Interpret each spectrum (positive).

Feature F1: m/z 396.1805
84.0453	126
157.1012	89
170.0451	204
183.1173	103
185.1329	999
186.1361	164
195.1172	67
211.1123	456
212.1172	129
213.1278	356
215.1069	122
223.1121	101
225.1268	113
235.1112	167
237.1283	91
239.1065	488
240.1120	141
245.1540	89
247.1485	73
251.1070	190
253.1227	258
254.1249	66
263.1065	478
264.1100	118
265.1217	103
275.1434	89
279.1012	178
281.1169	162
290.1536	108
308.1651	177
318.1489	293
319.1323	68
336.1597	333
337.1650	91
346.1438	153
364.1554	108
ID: Likely formula C23H25NO5 ([M+H]+, ion C23H26NO5+). (p = 0.82). Elutes at 11.3 min.
Peak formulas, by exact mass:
364.1554 = C22H22NO4+ loss of CH4O
346.1438 = C22H20NO3+ loss of CH6O2
336.1597 = C21H22NO3+ loss of C2H4O2
318.1489 = C21H20NO2+ loss of C2H6O3
308.1651 = C20H22NO2+ loss of C3H4O3
290.1536 = C20H20NO+ loss of C3H6O4
281.1169 = C18H17O3+ loss of C5H9NO2
279.1012 = C18H15O3+ loss of C5H11NO2
275.1434 = C20H19O+ loss of C3H7NO4
263.1065 = C18H15O2+ loss of C5H11NO3
253.1227 = C17H17O2+ loss of C6H9NO3
251.1070 = C17H15O2+ loss of C6H11NO3
247.1485 = C19H19+ loss of C4H7NO5
245.1540 = C16H21O2+ loss of C7H5NO3
239.1065 = C16H15O2+ loss of C7H11NO3
237.1283 = C17H17O+ loss of C6H9NO4
223.1121 = C16H15O+ loss of C7H11NO4
215.1069 = C14H15O2+ loss of C9H11NO3
213.1278 = C15H17O+ loss of C8H9NO4
211.1123 = C15H15O+ loss of C8H11NO4
195.1172 = C15H15+
185.1329 = C14H17+
183.1173 = C14H15+
170.0451 = C7H8NO4+
157.1012 = C12H13+
84.0453 = C4H6NO+

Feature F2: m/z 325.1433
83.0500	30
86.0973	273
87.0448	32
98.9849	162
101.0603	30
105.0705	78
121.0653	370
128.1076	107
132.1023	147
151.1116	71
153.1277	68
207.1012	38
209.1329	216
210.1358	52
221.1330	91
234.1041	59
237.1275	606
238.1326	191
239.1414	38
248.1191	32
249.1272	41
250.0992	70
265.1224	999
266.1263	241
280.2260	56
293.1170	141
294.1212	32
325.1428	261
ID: Neutral losses: C2H4O2 to 265.1224. By mass alone: 132.1023 C6H14NO2+, 128.1076 C7H14NO+, 121.0653 C8H9O+, 105.0705 C8H9+, 86.0973 C5H12N+. Formula: undetermined. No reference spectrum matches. Elutes at 11.4 min.

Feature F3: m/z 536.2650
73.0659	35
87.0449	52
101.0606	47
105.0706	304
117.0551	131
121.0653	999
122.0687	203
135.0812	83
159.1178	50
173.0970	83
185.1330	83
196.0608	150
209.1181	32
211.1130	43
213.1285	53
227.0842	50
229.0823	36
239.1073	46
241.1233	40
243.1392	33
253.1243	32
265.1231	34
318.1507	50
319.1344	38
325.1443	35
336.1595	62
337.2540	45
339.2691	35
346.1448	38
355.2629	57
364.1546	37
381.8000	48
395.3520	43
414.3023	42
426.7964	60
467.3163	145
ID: By mass alone: 159.1178 C12H15+, 135.0812 C9H11O+, 121.0653 C8H9O+, 117.0551 C5H9O3+, 105.0706 C8H9+, 87.0449 C4H7O2+. Formula: undetermined. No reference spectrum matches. Elutes at 11.4 min.

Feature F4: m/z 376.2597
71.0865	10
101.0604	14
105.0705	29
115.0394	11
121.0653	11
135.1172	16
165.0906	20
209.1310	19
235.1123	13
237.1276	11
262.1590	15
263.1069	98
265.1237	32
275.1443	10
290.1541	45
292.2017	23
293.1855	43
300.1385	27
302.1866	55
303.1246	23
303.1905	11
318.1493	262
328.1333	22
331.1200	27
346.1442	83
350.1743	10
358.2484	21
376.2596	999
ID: Tentative composition C21H34N3O3+. Elutes at 11.4 min.

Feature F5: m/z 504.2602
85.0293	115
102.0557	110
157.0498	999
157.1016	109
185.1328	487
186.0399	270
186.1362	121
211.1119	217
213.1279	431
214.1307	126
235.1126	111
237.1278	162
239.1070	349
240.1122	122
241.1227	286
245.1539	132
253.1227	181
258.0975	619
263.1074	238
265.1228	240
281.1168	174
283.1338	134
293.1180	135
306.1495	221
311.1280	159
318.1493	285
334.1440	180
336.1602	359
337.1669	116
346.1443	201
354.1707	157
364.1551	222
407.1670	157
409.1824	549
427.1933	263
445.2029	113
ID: By mass alone: 157.1016 C12H13+, 102.0557 C4H8NO2+, 85.0293 C4H5O2+. Formula: undetermined. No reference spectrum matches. Elutes at 11.5 min.

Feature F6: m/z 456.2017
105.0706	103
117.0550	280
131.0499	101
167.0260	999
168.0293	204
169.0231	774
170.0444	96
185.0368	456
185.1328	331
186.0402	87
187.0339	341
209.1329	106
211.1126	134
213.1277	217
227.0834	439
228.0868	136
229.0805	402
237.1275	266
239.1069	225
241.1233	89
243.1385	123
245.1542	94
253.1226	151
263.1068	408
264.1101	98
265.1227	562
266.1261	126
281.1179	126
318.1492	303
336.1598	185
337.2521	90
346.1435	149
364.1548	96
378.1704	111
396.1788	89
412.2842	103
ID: Composition C25H30NO7+; not identified further. This scan alone may not settle the call. (p = 0.91). Elutes at 11.6 min.
Peak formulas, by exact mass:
378.1704 = C23H24NO4+ loss of C2H6O3
364.1548 = C22H22NO4+ loss of C3H8O3
346.1435 = C22H20NO3+ loss of C3H10O4
336.1598 = C21H22NO3+ loss of C4H8O4
318.1492 = C21H20NO2+ loss of C4H10O5
281.1179 = C18H17O3+ loss of C7H13NO4
265.1227 = C18H17O2+ loss of C7H13NO5
263.1068 = C18H15O2+ loss of C7H15NO5
253.1226 = C17H17O2+
245.1542 = C16H21O2+
243.1385 = C16H19O2+
241.1233 = C16H17O2+
239.1069 = C16H15O2+
237.1275 = C17H17O+
213.1277 = C15H17O+
211.1126 = C15H15O+
209.1329 = C16H17+
185.1328 = C14H17+
170.0444 = C7H8NO4+
131.0499 = C9H7O+
117.0550 = C5H9O3+
105.0706 = C8H9+

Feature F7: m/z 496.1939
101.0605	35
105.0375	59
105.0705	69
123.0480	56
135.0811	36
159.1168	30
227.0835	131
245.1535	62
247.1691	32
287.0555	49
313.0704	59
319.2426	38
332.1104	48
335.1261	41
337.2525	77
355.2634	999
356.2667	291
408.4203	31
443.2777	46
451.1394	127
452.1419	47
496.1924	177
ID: Composition C25H31NNaO8+; not identified further. This scan alone may not settle the call. Much of the strong signal is not assigned to this ion. Elutes at 11.6 min.

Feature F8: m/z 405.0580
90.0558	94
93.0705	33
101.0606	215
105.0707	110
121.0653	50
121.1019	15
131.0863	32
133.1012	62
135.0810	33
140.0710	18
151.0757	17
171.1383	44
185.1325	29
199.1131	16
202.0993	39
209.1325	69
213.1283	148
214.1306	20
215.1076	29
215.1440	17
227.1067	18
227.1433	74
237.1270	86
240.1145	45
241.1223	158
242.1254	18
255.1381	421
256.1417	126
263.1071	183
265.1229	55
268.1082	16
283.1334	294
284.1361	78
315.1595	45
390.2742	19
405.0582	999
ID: By mass alone: 135.0810 C9H11O+, 133.1012 C10H13+, 131.0863 C10H11+, 121.0653 C8H9O+, 105.0707 C8H9+, 101.0606 C5H9O2+, 93.0705 C7H9+, 90.0558 C3H8NO2+. Formula: undetermined. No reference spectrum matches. Elutes at 11.6 min.

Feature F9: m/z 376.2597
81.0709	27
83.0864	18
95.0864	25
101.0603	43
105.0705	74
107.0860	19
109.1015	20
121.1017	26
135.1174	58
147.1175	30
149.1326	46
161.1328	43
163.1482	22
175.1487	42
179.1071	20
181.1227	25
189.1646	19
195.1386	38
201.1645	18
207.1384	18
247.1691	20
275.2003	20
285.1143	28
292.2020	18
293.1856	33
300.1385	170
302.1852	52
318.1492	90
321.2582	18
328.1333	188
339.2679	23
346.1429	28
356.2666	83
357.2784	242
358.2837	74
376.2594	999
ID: Tentative composition C21H34N3O3+. This scan alone may not settle the call. Elutes at 11.6 min.

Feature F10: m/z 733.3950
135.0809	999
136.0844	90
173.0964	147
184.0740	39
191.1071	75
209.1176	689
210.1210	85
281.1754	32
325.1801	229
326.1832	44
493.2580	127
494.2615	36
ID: [M+H]+ of C43H56O10; a weak lead is CC(C)(c1ccc(OCC(O)CO)cc1)c1ccc(OCC(O)CCCC(O)COc2ccc(C(C)(C)c3ccc(OCC(O)CO)cc3)cc2)cc1 or something close to it. Class: Benzene and substituted derivatives. (p = 0.52). Elutes at 11.6 min.
Peak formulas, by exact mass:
493.2580 = C30H37O6+
325.1801 = C21H25O3+
209.1176 = C12H17O3+
191.1071 = C12H15O2+
173.0964 = C12H13O+
135.0809 = C9H11O+

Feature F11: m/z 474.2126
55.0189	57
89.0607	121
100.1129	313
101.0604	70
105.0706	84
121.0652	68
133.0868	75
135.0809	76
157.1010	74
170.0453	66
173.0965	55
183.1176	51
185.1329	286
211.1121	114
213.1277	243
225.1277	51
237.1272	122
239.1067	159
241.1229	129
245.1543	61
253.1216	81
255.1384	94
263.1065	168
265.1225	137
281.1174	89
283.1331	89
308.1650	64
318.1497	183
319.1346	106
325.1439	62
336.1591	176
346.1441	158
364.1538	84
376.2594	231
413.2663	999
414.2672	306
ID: Likely formula C25H31NO8 ([M+H]+, ion C25H32NO8+). This scan alone may not settle the call. (p = 0.78). Elutes at 11.7 min.
Peak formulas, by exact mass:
364.1538 = C22H22NO4+ loss of C3H10O4
346.1441 = C22H20NO3+ loss of C3H12O5
336.1591 = C21H22NO3+ loss of C4H10O5
325.1439 = C20H21O4+ loss of C5H11NO4
308.1650 = C20H22NO2+ loss of C5H10O6
283.1331 = C18H19O3+ loss of C7H13NO5
281.1174 = C18H17O3+ loss of C7H15NO5
265.1225 = C18H17O2+
263.1065 = C18H15O2+
255.1384 = C17H19O2+
245.1543 = C16H21O2+
241.1229 = C16H17O2+
239.1067 = C16H15O2+
237.1272 = C17H17O+
225.1277 = C16H17O+
213.1277 = C15H17O+
211.1121 = C15H15O+
185.1329 = C14H17+
183.1176 = C14H15+
173.0965 = C12H13O+
170.0453 = C7H8NO4+
157.1010 = C12H13+
135.0809 = C9H11O+
133.0868 = C6H13O3+
121.0652 = C8H9O+
105.0706 = C8H9+
101.0604 = C5H9O2+
100.1129 = C6H14N+
89.0607 = C4H9O2+
55.0189 = C3H3O+

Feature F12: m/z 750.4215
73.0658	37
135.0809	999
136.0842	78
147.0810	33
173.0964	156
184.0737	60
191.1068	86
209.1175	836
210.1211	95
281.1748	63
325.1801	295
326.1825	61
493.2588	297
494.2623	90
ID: [M+NH4]+ of C43H56O10; a weak lead is CC(C)(c1ccc(OCC(O)CO)cc1)c1ccc(OCC(O)CCCC(O)COc2ccc(C(C)(C)c3ccc(OCC(O)CO)cc3)cc2)cc1 or something close to it. Class: Benzene and substituted derivatives. (p = 0.51). Elutes at 11.7 min.
Peak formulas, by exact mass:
493.2588 = C30H37O6+
325.1801 = C21H25O3+
281.1748 = C16H25O4+
209.1175 = C12H17O3+
191.1068 = C12H15O2+
173.0964 = C12H13O+
135.0809 = C9H11O+

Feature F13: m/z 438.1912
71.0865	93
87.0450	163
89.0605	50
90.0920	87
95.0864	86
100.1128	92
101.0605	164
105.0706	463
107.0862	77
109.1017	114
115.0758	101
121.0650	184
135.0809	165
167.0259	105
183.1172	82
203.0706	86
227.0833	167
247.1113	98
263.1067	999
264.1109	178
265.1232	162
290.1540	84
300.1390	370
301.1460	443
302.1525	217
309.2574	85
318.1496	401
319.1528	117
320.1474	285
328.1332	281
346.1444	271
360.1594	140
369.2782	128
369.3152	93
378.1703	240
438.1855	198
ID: Likely formula C25H27NO6 ([M+H]+, ion C25H28NO6+). (p = 0.75). Elutes at 11.7 min.
Peak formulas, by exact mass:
378.1703 = C23H24NO4+ loss of C2H4O2
360.1594 = C23H22NO3+ loss of C2H6O3
346.1444 = C22H20NO3+ loss of C3H8O3
328.1332 = C22H18NO2+ loss of C3H10O4
318.1496 = C21H20NO2+ loss of C4H8O4
302.1525 = C18H22O4+•
301.1460 = C21H19NO+•
300.1390 = C21H18NO+ loss of C4H10O5
290.1540 = C20H20NO+ loss of C5H8O5
265.1232 = C18H17O2+ loss of C7H11NO4
263.1067 = C18H15O2+ loss of C7H13NO4
247.1113 = C18H15O+ loss of C7H13NO5
203.0706 = C12H11O3+
183.1172 = C14H15+
135.0809 = C9H11O+
121.0650 = C8H9O+
115.0758 = C6H11O2+
109.1017 = C8H13+
107.0862 = C8H11+
105.0706 = C8H9+
101.0605 = C5H9O2+
100.1128 = C6H14N+
95.0864 = C7H11+
90.0920 = C4H12NO+
87.0450 = C4H7O2+
71.0865 = C5H11+

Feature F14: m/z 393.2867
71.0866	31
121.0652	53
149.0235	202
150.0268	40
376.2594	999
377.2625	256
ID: Tentative composition C21H37N4O3+. (p = 0.64). Elutes at 11.7 min.
Peak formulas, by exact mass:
376.2594 = C21H34N3O3+ loss of NH3
149.0235 = C8H5O3+
121.0652 = C8H9O+
Candidates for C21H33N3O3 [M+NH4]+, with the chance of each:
CC(C)(C)C(=O)Nc1cc(NC(=O)C(C)(C)C)cc(NC(=O)C(C)(C)C)c1: 0.25
none of these: 0.75

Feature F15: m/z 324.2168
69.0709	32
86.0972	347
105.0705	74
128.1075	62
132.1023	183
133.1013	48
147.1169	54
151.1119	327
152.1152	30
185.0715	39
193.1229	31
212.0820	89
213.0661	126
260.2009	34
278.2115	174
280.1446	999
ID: Composition C18H30NO4+; not identified further. Much of the strong signal is not assigned to this ion. Elutes at 11.7 min.

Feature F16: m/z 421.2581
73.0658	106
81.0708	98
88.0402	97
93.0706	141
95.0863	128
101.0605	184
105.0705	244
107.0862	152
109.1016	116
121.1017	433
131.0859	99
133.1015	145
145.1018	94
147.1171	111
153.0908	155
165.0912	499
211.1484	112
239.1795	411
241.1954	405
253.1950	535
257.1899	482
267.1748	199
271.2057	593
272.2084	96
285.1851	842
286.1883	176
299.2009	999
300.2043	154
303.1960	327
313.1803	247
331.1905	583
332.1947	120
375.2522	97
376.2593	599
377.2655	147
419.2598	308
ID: Likely formula C24H36O6 ([M+H]+, ion C24H37O6+). (p = 0.81). Elutes at 11.7 min.
Peak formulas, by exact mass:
331.1905 = C20H27O4+ loss of C4H10O2
303.1960 = C19H27O3+ loss of C5H10O3
299.2009 = C20H27O2+ loss of C4H10O4
285.1851 = C19H25O2+ loss of C5H12O4
271.2057 = C19H27O+ loss of C5H10O5
257.1899 = C18H25O+ loss of C6H12O5
253.1950 = C19H25+ loss of C5H12O6
241.1954 = C18H25+ loss of C6H12O6
239.1795 = C18H23+ loss of C6H14O6
211.1484 = C16H19+
165.0912 = C10H13O2+
153.0908 = C9H13O2+
147.1171 = C11H15+
145.1018 = C11H13+
133.1015 = C10H13+
131.0859 = C10H11+
121.1017 = C9H13+
109.1016 = C8H13+
107.0862 = C8H11+
105.0705 = C8H9+
101.0605 = C5H9O2+
95.0863 = C7H11+
93.0706 = C7H9+
81.0708 = C6H9+
73.0658 = C4H9O+

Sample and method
Species: Fusarium fujikuroi
MS platform: Q Exactive
Medium: low-nitrogen ICI medium (6 mM NH4NO3)
Treatment: unconditioned medium control
Material: culture extract
Study: Fusarium
